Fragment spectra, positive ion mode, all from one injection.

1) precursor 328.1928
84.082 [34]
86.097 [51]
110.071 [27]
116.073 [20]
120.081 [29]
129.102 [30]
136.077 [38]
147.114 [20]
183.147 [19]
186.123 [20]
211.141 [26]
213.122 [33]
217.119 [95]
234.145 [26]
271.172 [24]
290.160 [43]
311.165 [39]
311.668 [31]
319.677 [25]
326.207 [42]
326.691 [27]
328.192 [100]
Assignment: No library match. Formula: undetermined. Low-mass fragments fit 120.081 C8H10N+, 110.071 C5H8N3+. Often a marker: 120.081 (phenylalanine immonium), 110.071 (histidine immonium); isomers are possible. tR 1.9 min.

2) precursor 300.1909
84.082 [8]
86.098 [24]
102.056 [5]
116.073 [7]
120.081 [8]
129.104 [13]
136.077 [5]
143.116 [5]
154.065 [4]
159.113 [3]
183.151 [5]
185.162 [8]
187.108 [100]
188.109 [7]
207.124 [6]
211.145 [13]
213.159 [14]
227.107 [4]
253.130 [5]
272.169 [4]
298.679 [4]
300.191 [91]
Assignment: [M+H]+ of C14H25N3O4; a weak lead is Ala-Pro-Ile, CCC(C)C(NC(=O)C1CCCN1C(=O)C(C)N)C(=O)O or something close to it. A better scan would help confirm this. tR 1.9 min.
Peak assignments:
- 300.191: C14H26N3O4+ precursor
- 211.145: C11H19N2O2+ (loss of C3H7NO2)
- 187.108: C8H15N2O3+
- 120.081: C8H10N+
- 102.056: C4H8NO2+
- 86.098: C5H12N+
- 84.082: C5H10N+
Chance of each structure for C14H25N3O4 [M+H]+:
- Ala-Pro-Ile, CCC(C)C(NC(=O)C1CCCN1C(=O)C(C)N)C(=O)O 32%
- Ala-Pro-Leu, CC(C)CC(NC(=O)C1CCCN1C(=O)C(C)N)C(=O)O 15%
- none of these 53%

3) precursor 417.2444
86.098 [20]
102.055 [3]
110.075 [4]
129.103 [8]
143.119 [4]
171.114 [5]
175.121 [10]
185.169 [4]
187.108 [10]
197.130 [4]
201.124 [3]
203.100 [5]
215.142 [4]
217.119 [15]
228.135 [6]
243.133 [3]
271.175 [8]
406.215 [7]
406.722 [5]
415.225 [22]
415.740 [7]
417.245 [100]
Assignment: Tentative composition C17H33N6O6+. A better scan would help confirm this. tR 1.9 min.

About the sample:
Organism or sample type: Mus musculus
Acquired on: maXis
Sample metadata: genotype: wild type; extract: ethanol-water (9:1); time: 11 months; health: NASH, obesity, HCC; strain: C57Bl/6; treatment: high-fat diet; material: feces; method: reverse phase C18, ESI positive, maXis Impact HD; antibiotics: none
Dataset: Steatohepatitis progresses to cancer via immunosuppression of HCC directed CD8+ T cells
